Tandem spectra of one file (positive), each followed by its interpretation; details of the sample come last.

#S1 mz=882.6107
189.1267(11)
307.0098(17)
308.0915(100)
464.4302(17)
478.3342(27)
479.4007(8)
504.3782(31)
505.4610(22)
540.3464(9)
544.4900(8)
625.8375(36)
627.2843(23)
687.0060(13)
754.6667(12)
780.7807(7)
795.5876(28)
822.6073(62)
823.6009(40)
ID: Tentative composition C45H89NO13P+. This ion alone may not settle the call. Observed at 19.0 min.

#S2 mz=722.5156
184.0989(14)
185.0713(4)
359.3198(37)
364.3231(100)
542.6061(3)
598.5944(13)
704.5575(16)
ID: A weak lead: PE 36:4, C41H74NO8P, [M+H-H2O]+. This scan alone may not settle the call. Observed at 19.2 min.

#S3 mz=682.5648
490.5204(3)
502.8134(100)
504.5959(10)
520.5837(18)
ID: Reads as inorganic or metal-containing ion. Observed at 19.2 min.

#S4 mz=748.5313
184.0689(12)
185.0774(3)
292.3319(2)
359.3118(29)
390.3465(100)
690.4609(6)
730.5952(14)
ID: The ion is C43H75NO7P+. This scan alone may not settle the call. Observed at 19.2 min.

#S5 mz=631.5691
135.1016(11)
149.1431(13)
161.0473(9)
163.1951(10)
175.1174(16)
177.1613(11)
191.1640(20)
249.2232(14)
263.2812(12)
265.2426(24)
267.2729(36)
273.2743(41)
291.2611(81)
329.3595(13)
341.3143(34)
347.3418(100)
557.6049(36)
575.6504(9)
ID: Tentative composition C41H75O4+. This scan alone may not settle the call. Much of the strong signal is not assigned to this ion. Observed at 19.3 min.

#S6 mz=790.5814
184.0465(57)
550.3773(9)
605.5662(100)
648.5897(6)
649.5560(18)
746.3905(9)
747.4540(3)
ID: Tentative composition C46H81NO7P+. This scan alone may not settle the call. Observed at 19.4 min.

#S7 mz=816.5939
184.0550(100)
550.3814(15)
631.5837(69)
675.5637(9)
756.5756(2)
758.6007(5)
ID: Tentative composition C48H83NO7P+. This scan alone may not settle the call. Much of the strong signal is not assigned to this ion. Observed at 19.5 min.

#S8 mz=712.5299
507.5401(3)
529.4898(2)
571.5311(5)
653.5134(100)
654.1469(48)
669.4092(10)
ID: The ion is C38H76NNaO7P+. This scan alone may not settle the call. Observed at 19.5 min.

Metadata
Source: Homo sapiens
Acquired on: LTQ Orbitrap Velos
Preparation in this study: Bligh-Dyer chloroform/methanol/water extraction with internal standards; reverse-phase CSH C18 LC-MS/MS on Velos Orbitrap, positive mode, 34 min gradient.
This injection: time: 48 h; strain: HEK293T; treatment: GFP plasmid; material: cells
Dataset: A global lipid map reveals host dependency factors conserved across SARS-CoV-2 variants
